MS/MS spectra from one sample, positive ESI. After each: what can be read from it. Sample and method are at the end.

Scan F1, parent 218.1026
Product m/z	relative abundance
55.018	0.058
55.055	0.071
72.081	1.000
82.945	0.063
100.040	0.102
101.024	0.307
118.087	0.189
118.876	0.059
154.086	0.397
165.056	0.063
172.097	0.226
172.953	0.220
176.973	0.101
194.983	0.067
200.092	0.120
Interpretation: [M+H]+ of C9H15NO5, probably 2-(3-carboxypropanoylamino)-3-methylbutanoic acid, CC(C)C(NC(=O)CCC(=O)O)C(=O)O. Likely class: Carboxylic acids and derivatives. Eluted at 1.3 min.
Fragment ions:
- m/z 55.018 C3H3O+
- m/z 55.055 C4H7+
- m/z 72.081 C4H10N+ valine immonium
- m/z 100.040 C4H6NO2+
- m/z 101.024 C4H5O3+ from *C(=O)CCC(=O)O
- m/z 118.087 C5H12NO2+ from *NC(C(=O)O)C(C)C
- m/z 154.086 C8H12NO2+
- m/z 165.056 C9H9O3+
- m/z 172.097 C8H14NO3+
- m/z 200.092 C9H14NO4+
Ranked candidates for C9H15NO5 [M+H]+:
- 2-(3-carboxypropanoylamino)-3-methylbutanoic acid, CC(C)C(NC(=O)CCC(=O)O)C(=O)O: 0.71
- none of these: 0.29

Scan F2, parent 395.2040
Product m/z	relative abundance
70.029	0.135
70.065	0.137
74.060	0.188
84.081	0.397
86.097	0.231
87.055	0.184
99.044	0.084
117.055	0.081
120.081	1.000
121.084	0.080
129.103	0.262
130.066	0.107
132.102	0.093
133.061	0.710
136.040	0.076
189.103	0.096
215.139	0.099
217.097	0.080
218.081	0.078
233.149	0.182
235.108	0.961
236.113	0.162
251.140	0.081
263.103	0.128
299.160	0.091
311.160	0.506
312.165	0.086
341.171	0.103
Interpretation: Ion formula probably C16H31N2O9+. Eluted at 0.6 min.
Fragment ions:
- m/z 70.029 C3H4NO+
- m/z 70.065 C4H8N+
- m/z 74.060 C3H8NO+
- m/z 84.081 C5H10N+
- m/z 86.097 C5H12N+
- m/z 87.055 C3H7N2O+
- m/z 99.044 C5H7O2+
- m/z 117.055 C5H9O3+
- m/z 120.081 C8H10N+
- m/z 129.103 C6H13N2O+
- m/z 130.066 C9H8N+
- m/z 132.102 C6H14NO2+
- m/z 133.061 C4H9N2O3+
- m/z 136.040 C7H6NO2+
- m/z 189.103 C11H13N2O+
- m/z 215.139 C10H19N2O3+
- m/z 217.097 C12H13N2O2+
- m/z 233.149 C10H21N2O4+
- m/z 251.140 C13H19N2O3+
- m/z 263.103 C13H15N2O4+
- m/z 299.160 C14H23N2O5+
- m/z 311.160 C15H23N2O5+
- m/z 341.171 C16H25N2O6+

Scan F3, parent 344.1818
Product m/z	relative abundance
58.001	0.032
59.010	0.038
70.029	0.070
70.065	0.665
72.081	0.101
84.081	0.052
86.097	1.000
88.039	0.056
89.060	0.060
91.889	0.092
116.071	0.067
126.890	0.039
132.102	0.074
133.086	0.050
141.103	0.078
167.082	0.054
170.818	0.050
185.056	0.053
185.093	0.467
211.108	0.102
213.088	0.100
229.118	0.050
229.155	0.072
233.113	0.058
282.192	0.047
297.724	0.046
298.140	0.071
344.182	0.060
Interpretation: Tentatively Asp-Pro-Ile, CCC(C)C(NC(=O)C1CCCN1C(=O)C(N)CC(=O)O)C(=O)O or a related isomer (C15H25N3O6, [M+H]+). Eluted at 1.5 min.
Fragment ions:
- m/z 70.029 C3H4NO+
- m/z 70.065 C4H8N+
- m/z 72.081 C4H10N+
- m/z 84.081 C5H10N+
- m/z 86.097 C5H12N+
- m/z 88.039 C3H6NO2+
- m/z 89.060 C4H9O2+
- m/z 116.071 C5H10NO2+
- m/z 132.102 C6H14NO2+
- m/z 133.086 C6H13O3+
- m/z 141.103 C7H13N2O+
- m/z 167.082 C8H11N2O2+
- m/z 185.056 C7H9N2O4+
- m/z 185.093 C8H13N2O3+
- m/z 211.108 C10H15N2O3+
- m/z 213.088 C9H13N2O4+
- m/z 229.118 C10H17N2O4+
- m/z 229.155 C11H21N2O3+
- m/z 233.113 C9H17N2O5+
- m/z 298.140 C13H20N3O5+
- m/z 344.182 C15H26N3O6+ (precursor)
Ranked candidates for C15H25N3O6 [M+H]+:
- Asp-Pro-Ile, CCC(C)C(NC(=O)C1CCCN1C(=O)C(N)CC(=O)O)C(=O)O: 0.24
- Asp-Pro-Leu, CC(C)CC(NC(=O)C1CCCN1C(=O)C(N)CC(=O)O)C(=O)O: 0.05
- Asp-Ile-Pro, CCC(C)C(NC(=O)C(N)CC(=O)O)C(=O)N1CCCC1C(=O)O: 0.04
- Pro-Asp-Ile, CCC(C)C(NC(=O)C(CC(=O)O)NC(=O)C1CCCN1)C(=O)O: 0.03
- none of these: 0.64

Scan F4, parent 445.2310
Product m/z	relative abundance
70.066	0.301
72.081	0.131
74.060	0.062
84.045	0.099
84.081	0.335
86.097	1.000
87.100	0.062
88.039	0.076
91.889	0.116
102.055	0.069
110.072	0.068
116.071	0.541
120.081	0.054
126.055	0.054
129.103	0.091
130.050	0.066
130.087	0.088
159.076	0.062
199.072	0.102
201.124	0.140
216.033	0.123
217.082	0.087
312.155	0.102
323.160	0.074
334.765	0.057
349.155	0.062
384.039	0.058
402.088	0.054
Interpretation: Low-mass fragments fit 159.076 C6H11N2O3+, 130.087 C6H12NO2+, 130.050 C5H8NO3+, 120.081 C8H10N+, 116.071 C5H10NO2+, 102.055 C4H8NO2+, 88.039 C3H6NO2+, 86.097 C5H12N+, 84.081 C5H10N+, 84.045 C4H6NO+, 74.060 C3H8NO+, 72.081 C4H10N+, 70.066 C4H8N+. Commonly read as 86.097 (leucine or isoleucine immonium), 84.081 (lysine or pipecolate immonium), 70.066 (proline immonium), though other structures fit. Eluted at 2.2 min.

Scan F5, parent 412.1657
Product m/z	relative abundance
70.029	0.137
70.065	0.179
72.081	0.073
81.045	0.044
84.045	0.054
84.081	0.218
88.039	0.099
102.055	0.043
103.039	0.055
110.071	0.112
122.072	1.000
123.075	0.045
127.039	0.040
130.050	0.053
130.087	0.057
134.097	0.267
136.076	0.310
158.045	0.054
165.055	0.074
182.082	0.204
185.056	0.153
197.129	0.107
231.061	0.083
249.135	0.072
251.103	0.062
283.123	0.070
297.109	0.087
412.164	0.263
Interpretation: Low-mass fragments fit 136.076 C8H10NO+, 134.097 C9H12N+, 130.087 C6H12NO2+, 130.050 C5H8NO3+, 103.039 C4H7O3+, 88.039 C3H6NO2+, 84.081 C5H10N+, 84.045 C4H6NO+, 72.081 C4H10N+, 70.065 C4H8N+, 70.029 C3H4NO+. Commonly read as 136.076 (tyrosine immonium), 84.081 (lysine or pipecolate immonium), 70.065 (proline immonium), though other structures fit. Eluted at 0.6 min.

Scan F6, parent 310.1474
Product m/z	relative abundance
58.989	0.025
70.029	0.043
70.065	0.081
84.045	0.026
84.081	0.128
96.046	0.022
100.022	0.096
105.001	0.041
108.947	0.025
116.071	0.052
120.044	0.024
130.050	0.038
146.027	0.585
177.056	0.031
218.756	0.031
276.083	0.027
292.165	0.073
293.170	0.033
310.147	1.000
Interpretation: Formula candidates: C16H24NO3S+ (score 0.85, explains 71%). The first would be C16H23NO3S as [M+H]+. Assuming C16H24NO3S+: assigned ions: 177.056 C10H9O3+, 146.027 C5H8NO2S+, 130.050 C5H8NO3+, 120.044 C7H6NO+, 116.071 C5H10NO2+, 105.001 C3H5O2S+, 100.022 C4H6NS+, 84.081 C5H10N+, 84.045 C4H6NO+, 70.065 C4H8N+, 70.029 C3H4NO+. Eluted at 2.0 min.

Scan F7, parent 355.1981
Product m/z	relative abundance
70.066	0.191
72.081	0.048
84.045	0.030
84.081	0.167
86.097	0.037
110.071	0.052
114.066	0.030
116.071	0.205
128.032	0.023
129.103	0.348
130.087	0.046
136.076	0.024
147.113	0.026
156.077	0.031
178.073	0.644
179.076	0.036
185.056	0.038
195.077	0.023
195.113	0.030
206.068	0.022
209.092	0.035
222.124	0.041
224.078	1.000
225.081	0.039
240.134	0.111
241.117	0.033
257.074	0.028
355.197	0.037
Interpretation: Ion formula probably C16H27N4O5+. This scan alone may not settle the call. Eluted at 0.4 min.

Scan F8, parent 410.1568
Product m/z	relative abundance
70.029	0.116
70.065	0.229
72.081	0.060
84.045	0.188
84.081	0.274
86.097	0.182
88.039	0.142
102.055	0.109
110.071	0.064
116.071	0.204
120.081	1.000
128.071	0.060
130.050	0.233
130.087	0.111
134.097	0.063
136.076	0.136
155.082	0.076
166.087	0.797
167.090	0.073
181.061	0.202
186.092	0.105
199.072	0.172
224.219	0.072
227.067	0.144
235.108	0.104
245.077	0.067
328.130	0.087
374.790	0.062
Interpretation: Tentatively Glu-Asp-Phe, NC(CCC(=O)O)C(=O)NC(CC(=O)O)C(=O)NC(Cc1ccccc1)C(=O)O or a related isomer (C18H23N3O8, [M+H]+). Eluted at 2.1 min.
Fragment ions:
- m/z 70.029 C3H4NO+
- m/z 70.065 C4H8N+
- m/z 72.081 C4H10N+
- m/z 84.045 C4H6NO+
- m/z 84.081 C5H10N+
- m/z 86.097 C5H12N+
- m/z 88.039 C3H6NO2+
- m/z 102.055 C4H8NO2+
- m/z 110.071 C5H8N3+
- m/z 116.071 C5H10NO2+
- m/z 120.081 C8H10N+
- m/z 128.071 C6H10NO2+
- m/z 130.050 C5H8NO3+
- m/z 130.087 C6H12NO2+
- m/z 134.097 C9H12N+
- m/z 136.076 C8H10NO+
- m/z 155.082 C7H11N2O2+
- m/z 166.087 C9H12NO2+
- m/z 181.061 C8H9N2O3+
- m/z 186.092 C12H12NO+
- m/z 199.072 C8H11N2O4+
- m/z 227.067 C9H11N2O5+
- m/z 235.108 C12H15N2O3+
- m/z 245.077 C9H13N2O6+
- m/z 328.130 C17H18N3O4+
Ranked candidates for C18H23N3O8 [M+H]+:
- Glu-Asp-Phe, NC(CCC(=O)O)C(=O)NC(CC(=O)O)C(=O)NC(Cc1ccccc1)C(=O)O: 0.65
- none of these: 0.35

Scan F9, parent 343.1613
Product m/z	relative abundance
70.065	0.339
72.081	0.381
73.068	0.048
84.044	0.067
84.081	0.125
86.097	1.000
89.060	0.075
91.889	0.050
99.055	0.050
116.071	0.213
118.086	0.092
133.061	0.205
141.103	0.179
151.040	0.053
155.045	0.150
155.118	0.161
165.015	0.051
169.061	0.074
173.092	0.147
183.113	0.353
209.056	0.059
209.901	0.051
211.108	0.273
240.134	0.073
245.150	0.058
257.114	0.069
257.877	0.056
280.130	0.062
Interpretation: Ion formula probably C14H23N4O6+. The call may need more than this one scan. Eluted at 0.9 min.
Fragment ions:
- m/z 70.065 C4H8N+
- m/z 72.081 C4H10N+
- m/z 84.044 C4H6NO+
- m/z 84.081 C5H10N+
- m/z 86.097 C5H12N+
- m/z 89.060 C4H9O2+
- m/z 99.055 C4H7N2O+
- m/z 116.071 C5H10NO2+
- m/z 118.086 C5H12NO2+
- m/z 133.061 C4H9N2O3+
- m/z 141.103 C7H13N2O+
- m/z 151.040 C8H7O3+
- m/z 155.045 C6H7N2O3+
- m/z 155.118 C8H15N2O+
- m/z 165.015 C3H5N2O6+
- m/z 169.061 C7H9N2O3+
- m/z 173.092 C7H13N2O3+
- m/z 183.113 C9H15N2O2+
- m/z 209.056 C9H9N2O4+
- m/z 211.108 C10H15N2O3+
- m/z 240.134 C11H18N3O3+
- m/z 245.150 C11H21N2O4+
- m/z 257.114 C11H17N2O5+
- m/z 280.130 C13H18N3O4+

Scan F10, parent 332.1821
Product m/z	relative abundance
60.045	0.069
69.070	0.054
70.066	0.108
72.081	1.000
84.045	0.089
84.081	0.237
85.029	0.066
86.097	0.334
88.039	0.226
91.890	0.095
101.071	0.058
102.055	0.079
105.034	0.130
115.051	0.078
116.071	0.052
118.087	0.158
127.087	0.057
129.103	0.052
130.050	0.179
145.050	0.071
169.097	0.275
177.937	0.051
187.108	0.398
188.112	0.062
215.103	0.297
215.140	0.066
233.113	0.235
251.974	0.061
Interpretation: Tentatively Val-Asp-Val, CC(C)C(N)C(=O)NC(CC(=O)O)C(=O)NC(C(=O)O)C(C)C or a related isomer (C14H25N3O6, [M+H]+). Eluted at 0.8 min.
Fragment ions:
- m/z 60.045 C2H6NO+
- m/z 69.070 C5H9+
- m/z 70.066 C4H8N+
- m/z 72.081 C4H10N+
- m/z 84.045 C4H6NO+
- m/z 84.081 C5H10N+
- m/z 85.029 C4H5O2+
- m/z 86.097 C5H12N+
- m/z 88.039 C3H6NO2+
- m/z 101.071 C4H9N2O+
- m/z 102.055 C4H8NO2+
- m/z 105.034 C7H5O+
- m/z 115.051 C4H7N2O2+
- m/z 116.071 C5H10NO2+
- m/z 118.087 C5H12NO2+
- m/z 127.087 C6H11N2O+
- m/z 129.103 C6H13N2O+
- m/z 130.050 C5H8NO3+
- m/z 145.050 C6H9O4+
- m/z 169.097 C8H13N2O2+
- m/z 187.108 C8H15N2O3+
- m/z 215.103 C9H15N2O4+
- m/z 215.140 C10H19N2O3+
- m/z 233.113 C9H17N2O5+
Ranked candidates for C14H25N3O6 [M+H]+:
- Val-Asp-Val, CC(C)C(N)C(=O)NC(CC(=O)O)C(=O)NC(C(=O)O)C(C)C: 0.59
- none of these: 0.41

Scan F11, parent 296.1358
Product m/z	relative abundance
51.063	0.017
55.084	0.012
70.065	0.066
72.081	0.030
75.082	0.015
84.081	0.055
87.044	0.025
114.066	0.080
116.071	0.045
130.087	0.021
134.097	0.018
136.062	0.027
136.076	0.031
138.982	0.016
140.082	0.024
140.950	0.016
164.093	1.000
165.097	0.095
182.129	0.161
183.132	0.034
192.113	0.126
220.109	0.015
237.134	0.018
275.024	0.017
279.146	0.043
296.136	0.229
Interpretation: Tentatively n6-ethyladenosine, CCNc1ncnc2c1ncn2C1OC(CO)C(O)C1O or a related isomer (C12H17N5O4, [M+H]+). Likely class: Purine nucleosides. Eluted at 1.0 min.
Fragment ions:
- m/z 70.065 C4H8N+
- m/z 84.081 C5H10N+
- m/z 114.066 C4H8N3O+
- m/z 116.071 C5H10NO2+
- m/z 164.093 C7H10N5+
- m/z 182.129 C9H16N3O+
- m/z 192.113 C10H14N3O+
- m/z 296.136 C12H18N5O4+ (precursor)
Ranked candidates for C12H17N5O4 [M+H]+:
- n6-ethyladenosine, CCNc1ncnc2c1ncn2C1OC(CO)C(O)C1O: 0.35
- N6,N6-Dimethyladenosine, CN(C)c1ncnc2c1ncn2C1OC(CO)C(O)C1O: 0.05
- none of these: 0.60

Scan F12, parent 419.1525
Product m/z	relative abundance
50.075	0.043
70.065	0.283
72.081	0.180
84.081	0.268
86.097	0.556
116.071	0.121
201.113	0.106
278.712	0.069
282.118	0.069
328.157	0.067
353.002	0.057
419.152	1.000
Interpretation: Low-mass fragments fit 116.071 C5H10NO2+, 86.097 C5H12N+, 84.081 C5H10N+, 72.081 C4H10N+, 70.065 C4H8N+. Commonly read as 86.097 (leucine or isoleucine immonium), 84.081 (lysine or pipecolate immonium), 70.065 (proline immonium), though other structures fit. Eluted at 2.0 min.

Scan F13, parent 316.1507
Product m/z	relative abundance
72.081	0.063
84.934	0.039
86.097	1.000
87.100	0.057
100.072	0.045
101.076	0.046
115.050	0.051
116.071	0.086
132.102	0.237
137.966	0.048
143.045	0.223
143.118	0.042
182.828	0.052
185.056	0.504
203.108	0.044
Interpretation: C13H22N3O6+; most likely C13H21N3O6 as [M+H]+. No structure assigned. Eluted at 1.6 min.
Fragment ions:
- m/z 72.081 C4H10N+
- m/z 86.097 C5H12N+
- m/z 115.050 C4H7N2O2+
- m/z 116.071 C5H10NO2+
- m/z 132.102 C6H14NO2+
- m/z 143.045 C5H7N2O3+
- m/z 143.118 C7H15N2O+
- m/z 185.056 C7H9N2O4+

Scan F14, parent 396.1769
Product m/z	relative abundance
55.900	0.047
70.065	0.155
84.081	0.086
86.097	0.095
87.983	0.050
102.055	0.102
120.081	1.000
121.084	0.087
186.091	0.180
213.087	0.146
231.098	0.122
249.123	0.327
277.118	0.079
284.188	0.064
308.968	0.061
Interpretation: Tentatively Phe-Glu-Thr, CC(O)C(NC(=O)C(CCC(=O)O)NC(=O)C(N)Cc1ccccc1)C(=O)O or a related isomer (C18H25N3O7, [M+H]+). Eluted at 1.4 min.
Fragment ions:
- m/z 70.065 C4H8N+
- m/z 84.081 C5H10N+
- m/z 86.097 C5H12N+
- m/z 102.055 C4H8NO2+
- m/z 120.081 C8H10N+
- m/z 186.091 C12H12NO+
- m/z 213.087 C9H13N2O4+
- m/z 231.098 C9H15N2O5+
- m/z 249.123 C13H17N2O3+
- m/z 277.118 C14H17N2O4+
Ranked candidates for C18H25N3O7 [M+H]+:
- Phe-Glu-Thr, CC(O)C(NC(=O)C(CCC(=O)O)NC(=O)C(N)Cc1ccccc1)C(=O)O: 0.40
- Glu-Phe-Thr, CC(O)C(NC(=O)C(Cc1ccccc1)NC(=O)C(N)CCC(=O)O)C(=O)O: 0.20
- none of these: 0.40

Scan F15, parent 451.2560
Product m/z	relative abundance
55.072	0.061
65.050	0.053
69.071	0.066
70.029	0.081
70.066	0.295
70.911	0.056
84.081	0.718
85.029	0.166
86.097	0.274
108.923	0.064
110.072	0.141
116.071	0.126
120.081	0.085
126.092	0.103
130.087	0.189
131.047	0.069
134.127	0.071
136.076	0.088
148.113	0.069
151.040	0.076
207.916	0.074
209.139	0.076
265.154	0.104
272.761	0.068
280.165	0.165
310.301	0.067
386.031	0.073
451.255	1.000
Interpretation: Low-mass fragments fit 148.113 C10H14N+, 136.076 C8H10NO+, 130.087 C6H12NO2+, 126.092 C7H12NO+, 120.081 C8H10N+, 116.071 C5H10NO2+, 86.097 C5H12N+, 85.029 C4H5O2+, 84.081 C5H10N+, 70.066 C4H8N+, 70.029 C3H4NO+, 69.071 C5H9+. Commonly read as 86.097 (leucine or isoleucine immonium), 84.081 (lysine or pipecolate immonium), 70.066 (proline immonium), though other structures fit. Formula candidates: C22H35N4O6+ (score 0.14, explains 85%). Eluted at 2.1 min.

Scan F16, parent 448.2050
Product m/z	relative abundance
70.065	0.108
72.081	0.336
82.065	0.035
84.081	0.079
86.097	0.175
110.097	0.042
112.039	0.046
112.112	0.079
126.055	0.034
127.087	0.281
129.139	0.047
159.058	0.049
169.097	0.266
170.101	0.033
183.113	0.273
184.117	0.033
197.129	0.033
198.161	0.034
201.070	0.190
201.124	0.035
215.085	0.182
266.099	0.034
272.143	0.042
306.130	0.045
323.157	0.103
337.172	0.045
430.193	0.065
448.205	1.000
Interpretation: Precursor loses H2O to 430.193. Low-mass fragments fit 129.139 C7H17N2+, 127.087 C6H11N2O+, 126.055 C6H8NO2+, 112.112 C7H14N+, 112.039 C5H6NO2+, 110.097 C7H12N+, 86.097 C5H12N+, 84.081 C5H10N+, 82.065 C5H8N+, 72.081 C4H10N+, 70.065 C4H8N+. Commonly read as 86.097 (leucine or isoleucine immonium), 84.081 (lysine or pipecolate immonium), 70.065 (proline immonium), though other structures fit. Formula candidates: C26H30N3O2S+ (score 0.27, explains 97%); C17H30N5O9+ (score 0.19, explains 94%). Eluted at 0.6 min.

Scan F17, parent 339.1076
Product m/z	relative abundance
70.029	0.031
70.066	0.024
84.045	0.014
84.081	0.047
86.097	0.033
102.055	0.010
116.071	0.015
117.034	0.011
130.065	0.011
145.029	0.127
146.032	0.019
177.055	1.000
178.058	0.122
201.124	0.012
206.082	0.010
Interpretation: Ion formula probably C16H19O8+. The call may need more than this one scan. Eluted at 2.2 min.
Fragment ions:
- m/z 145.029 C9H5O2+
- m/z 177.055 C10H9O3+

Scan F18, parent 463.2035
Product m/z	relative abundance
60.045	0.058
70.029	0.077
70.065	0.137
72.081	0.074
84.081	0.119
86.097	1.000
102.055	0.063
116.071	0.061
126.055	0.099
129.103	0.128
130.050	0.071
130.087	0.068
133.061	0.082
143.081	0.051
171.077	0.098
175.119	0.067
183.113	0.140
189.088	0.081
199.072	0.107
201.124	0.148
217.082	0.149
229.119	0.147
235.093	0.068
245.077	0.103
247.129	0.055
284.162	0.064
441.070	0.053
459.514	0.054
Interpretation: C18H31N4O10+; most likely C18H30N4O10 as [M+H]+. No structure assigned. Likely class: Polypeptides. This scan alone may not settle the call. Eluted at 0.6 min.
Fragment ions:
- m/z 60.045 C2H6NO+
- m/z 70.029 C3H4NO+
- m/z 70.065 C4H8N+
- m/z 72.081 C4H10N+
- m/z 84.081 C5H10N+
- m/z 86.097 C5H12N+
- m/z 102.055 C4H8NO2+
- m/z 116.071 C5H10NO2+
- m/z 126.055 C6H8NO2+
- m/z 129.103 C6H13N2O+
- m/z 130.050 C5H8NO3+
- m/z 130.087 C6H12NO2+
- m/z 133.061 C4H9N2O3+
- m/z 143.081 C6H11N2O2+
- m/z 171.077 C7H11N2O3+
- m/z 175.119 C6H15N4O2+
- m/z 183.113 C9H15N2O2+
- m/z 189.088 C7H13N2O4+
- m/z 199.072 C8H11N2O4+
- m/z 201.124 C9H17N2O3+
- m/z 217.082 C8H13N2O5+
- m/z 229.119 C10H17N2O4+
- m/z 235.093 C8H15N2O6+
- m/z 245.077 C9H13N2O6+
- m/z 247.129 C10H19N2O5+
Ranked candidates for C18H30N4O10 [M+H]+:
- Asp-Leu-Thr-Asp, CC(C)CC(NC(=O)C(N)CC(=O)O)C(=O)NC(C(=O)NC(CC(=O)O)C(=O)O)C(C)O: 0.10
- CC(C)CC(N)C(=O)NC(CC(=O)O)C(=O)NC(C(=O)NC(CC(=O)O)C(=O)O)C(C)O (in silico): 0.08
- none of these: 0.82

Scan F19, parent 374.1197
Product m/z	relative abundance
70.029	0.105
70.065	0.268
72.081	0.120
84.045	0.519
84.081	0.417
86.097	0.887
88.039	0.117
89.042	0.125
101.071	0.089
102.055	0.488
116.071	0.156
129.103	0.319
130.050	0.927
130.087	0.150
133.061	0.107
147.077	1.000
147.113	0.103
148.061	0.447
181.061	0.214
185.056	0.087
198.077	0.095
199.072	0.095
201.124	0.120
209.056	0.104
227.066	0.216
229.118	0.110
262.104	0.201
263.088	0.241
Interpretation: C14H20N3O9+; most likely C14H19N3O9 as [M+H]+. No structure assigned. Eluted at 0.4 min.
Fragment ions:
- m/z 70.029 C3H4NO+
- m/z 70.065 C4H8N+
- m/z 72.081 C4H10N+
- m/z 84.045 C4H6NO+
- m/z 84.081 C5H10N+
- m/z 86.097 C5H12N+
- m/z 88.039 C3H6NO2+
- m/z 101.071 C4H9N2O+
- m/z 102.055 C4H8NO2+
- m/z 116.071 C5H10NO2+
- m/z 129.103 C6H13N2O+
- m/z 130.050 C5H8NO3+
- m/z 130.087 C6H12NO2+
- m/z 133.061 C4H9N2O3+
- m/z 147.077 C5H11N2O3+
- m/z 147.113 C6H15N2O2+
- m/z 148.061 C5H10NO4+
- m/z 181.061 C8H9N2O3+
- m/z 185.056 C7H9N2O4+
- m/z 198.077 C9H12NO4+
- m/z 199.072 C8H11N2O4+
- m/z 201.124 C9H17N2O3+
- m/z 209.056 C9H9N2O4+
- m/z 227.066 C9H11N2O5+
- m/z 229.118 C10H17N2O4+
- m/z 262.104 C9H16N3O6+
- m/z 263.088 C9H15N2O7+

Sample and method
Organism: Mus musculus
MS platform: Q Exactive
Study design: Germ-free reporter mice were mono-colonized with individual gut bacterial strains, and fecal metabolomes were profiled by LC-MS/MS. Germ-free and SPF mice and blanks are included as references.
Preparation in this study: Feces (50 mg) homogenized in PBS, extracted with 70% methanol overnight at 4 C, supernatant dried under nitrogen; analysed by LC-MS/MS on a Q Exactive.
Treatment: mono-colonized with Paraprevotella xylaniphila
Material: feces
Data set: Mono-Colonized GF Reporter Mice
